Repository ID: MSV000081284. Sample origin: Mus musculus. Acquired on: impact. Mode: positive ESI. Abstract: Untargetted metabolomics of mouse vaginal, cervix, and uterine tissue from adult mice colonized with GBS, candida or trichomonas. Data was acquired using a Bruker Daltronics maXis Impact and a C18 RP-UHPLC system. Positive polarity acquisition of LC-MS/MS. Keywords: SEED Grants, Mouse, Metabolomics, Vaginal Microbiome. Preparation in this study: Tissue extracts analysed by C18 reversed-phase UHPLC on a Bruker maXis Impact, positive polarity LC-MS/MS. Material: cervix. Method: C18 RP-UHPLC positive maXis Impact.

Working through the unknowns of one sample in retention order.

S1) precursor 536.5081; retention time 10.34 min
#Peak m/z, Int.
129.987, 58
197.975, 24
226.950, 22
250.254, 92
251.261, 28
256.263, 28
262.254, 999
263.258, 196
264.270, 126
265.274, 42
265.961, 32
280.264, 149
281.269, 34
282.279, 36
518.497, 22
A weak lead: Cer 34:2;O2, C34H65NO3, [M+H]+.
Peaks: 250.254 = C17H32N+; 262.254 = C18H32N+; 264.270 = C18H34N+; 280.264 = C18H34NO+

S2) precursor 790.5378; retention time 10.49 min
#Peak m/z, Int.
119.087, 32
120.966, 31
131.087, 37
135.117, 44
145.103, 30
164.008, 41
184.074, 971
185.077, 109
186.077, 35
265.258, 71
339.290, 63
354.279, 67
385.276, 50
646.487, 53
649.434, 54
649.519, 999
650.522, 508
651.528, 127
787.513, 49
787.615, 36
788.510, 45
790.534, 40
The ion is C45H77NO8P+. Class: Glycerophospholipids.
Peaks: 135.117 = C10H15+; 184.074 = C5H15NO4P+; 339.290 = C21H39O3+; 385.276 = C25H37O3+; 646.487 = C42H64NO4+; 790.534 = C45H77NO8P+ precursor

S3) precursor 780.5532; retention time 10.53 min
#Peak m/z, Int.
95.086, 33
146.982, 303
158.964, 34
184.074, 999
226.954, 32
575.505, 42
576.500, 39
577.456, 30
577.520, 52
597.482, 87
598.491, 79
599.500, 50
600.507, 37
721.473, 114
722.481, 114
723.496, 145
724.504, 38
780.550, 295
Tentative composition C42H80NNaO8P+. Class: Glycerophospholipids.
Peaks: 146.982 = C2H5NaO4P+; 723.496 = C39H73NaO8P+ (loss of C3H7N); 780.550 = C42H80NNaO8P+ precursor

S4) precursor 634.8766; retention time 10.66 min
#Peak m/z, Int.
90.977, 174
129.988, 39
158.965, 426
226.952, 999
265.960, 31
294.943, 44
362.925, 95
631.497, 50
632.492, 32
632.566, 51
Likely inorganic or metal-containing ion.

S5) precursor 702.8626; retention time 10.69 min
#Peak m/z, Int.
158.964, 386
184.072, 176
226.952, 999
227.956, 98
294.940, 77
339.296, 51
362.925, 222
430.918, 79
Probably not a sample metabolite as such: salt cluster ion, C7H14O21P2Na9+. This scan alone may not settle the call.

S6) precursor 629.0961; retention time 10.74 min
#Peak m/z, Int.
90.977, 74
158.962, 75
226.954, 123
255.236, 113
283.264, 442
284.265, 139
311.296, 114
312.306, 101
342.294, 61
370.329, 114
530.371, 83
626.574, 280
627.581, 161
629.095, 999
Likely inorganic or metal-containing ion. This scan alone may not settle the call.

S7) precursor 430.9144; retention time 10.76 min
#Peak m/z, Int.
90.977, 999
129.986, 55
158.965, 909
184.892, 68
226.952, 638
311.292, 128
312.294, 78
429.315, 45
Probably not a sample metabolite as such: salt cluster ion, C6H6O12Na7+.

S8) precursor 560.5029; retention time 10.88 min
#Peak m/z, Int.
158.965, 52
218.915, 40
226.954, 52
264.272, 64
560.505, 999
The ion is C34H67NNaO3+. Another ion of the same compound would help confirm this.

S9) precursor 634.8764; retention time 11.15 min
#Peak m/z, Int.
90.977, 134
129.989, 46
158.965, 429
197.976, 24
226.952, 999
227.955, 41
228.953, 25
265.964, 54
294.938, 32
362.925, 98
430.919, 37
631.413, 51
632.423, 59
Likely inorganic or metal-containing ion.

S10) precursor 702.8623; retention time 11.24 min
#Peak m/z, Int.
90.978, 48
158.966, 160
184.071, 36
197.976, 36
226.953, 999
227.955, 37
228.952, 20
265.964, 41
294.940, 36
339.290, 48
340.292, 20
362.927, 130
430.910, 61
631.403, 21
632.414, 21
Probably not a sample metabolite as such: salt cluster ion, C7H14O21P2Na9+. This scan alone may not settle the call.

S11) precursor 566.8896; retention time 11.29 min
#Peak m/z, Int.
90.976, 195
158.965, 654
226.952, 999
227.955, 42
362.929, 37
Likely inorganic or metal-containing ion.

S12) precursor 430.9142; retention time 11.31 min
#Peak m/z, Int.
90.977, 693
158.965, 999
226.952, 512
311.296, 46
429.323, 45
Probably not a sample metabolite as such: salt cluster ion, C6H6O12Na7+.

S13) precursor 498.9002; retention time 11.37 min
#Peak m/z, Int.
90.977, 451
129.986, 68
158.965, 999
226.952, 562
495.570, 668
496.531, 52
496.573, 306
Likely inorganic or metal-containing ion.

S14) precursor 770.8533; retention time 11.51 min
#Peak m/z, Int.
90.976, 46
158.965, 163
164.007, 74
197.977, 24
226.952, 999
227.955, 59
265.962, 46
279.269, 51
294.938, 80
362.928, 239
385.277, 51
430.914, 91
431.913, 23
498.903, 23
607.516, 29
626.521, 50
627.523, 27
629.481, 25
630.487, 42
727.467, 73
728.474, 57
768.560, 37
Probably not a sample metabolite as such: salt cluster ion, C11H7O18F6Na10+. This scan alone may not settle the call.

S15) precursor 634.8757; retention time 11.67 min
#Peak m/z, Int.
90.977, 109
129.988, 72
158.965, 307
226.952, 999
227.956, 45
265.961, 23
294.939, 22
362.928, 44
Likely inorganic or metal-containing ion.

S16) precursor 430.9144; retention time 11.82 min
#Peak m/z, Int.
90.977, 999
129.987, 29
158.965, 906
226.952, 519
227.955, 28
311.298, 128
Probably not a sample metabolite as such: salt cluster ion, C6H6O12Na7+.

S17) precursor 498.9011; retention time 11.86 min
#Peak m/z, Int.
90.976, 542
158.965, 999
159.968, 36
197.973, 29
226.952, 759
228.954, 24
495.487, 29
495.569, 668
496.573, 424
Likely inorganic or metal-containing ion.

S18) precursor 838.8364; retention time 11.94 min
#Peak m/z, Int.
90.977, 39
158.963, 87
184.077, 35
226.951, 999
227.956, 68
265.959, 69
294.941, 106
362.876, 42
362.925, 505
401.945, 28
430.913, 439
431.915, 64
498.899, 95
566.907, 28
Probably not a sample metabolite as such: salt cluster ion, C9H8O17F12P2Na7+.

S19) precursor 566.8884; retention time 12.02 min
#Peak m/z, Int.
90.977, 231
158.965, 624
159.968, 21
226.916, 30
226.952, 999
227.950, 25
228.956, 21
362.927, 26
Likely inorganic or metal-containing ion.

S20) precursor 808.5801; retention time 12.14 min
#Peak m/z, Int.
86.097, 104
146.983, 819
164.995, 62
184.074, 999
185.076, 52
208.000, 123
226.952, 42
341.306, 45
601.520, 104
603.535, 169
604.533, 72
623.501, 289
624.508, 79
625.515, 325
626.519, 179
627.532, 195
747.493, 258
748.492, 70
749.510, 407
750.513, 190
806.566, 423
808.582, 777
Tentative composition C44H84NNaO8P+. This scan alone may not settle the call.
Peaks: 86.097 = C5H12N+; 146.983 = C2H5NaO4P+; 341.306 = C21H41O3+; 604.533 = C38H70NO4+; 627.532 = C39H72NaO4+; 749.510 = C41H75NaO8P+ (loss of C3H9N); 808.582 = C44H84NNaO8P+ precursor

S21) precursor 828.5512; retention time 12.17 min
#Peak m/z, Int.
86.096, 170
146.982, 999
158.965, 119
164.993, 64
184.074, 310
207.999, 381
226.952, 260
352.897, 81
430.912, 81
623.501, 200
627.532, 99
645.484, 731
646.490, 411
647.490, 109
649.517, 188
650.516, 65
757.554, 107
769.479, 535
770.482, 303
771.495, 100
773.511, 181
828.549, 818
Neutral losses: C3H9N to 769.479. By mass alone: 86.096 C5H12N+. No formula scored well. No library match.

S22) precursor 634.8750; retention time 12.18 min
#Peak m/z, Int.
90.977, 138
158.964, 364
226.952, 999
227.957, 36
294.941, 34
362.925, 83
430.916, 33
Likely inorganic or metal-containing ion.
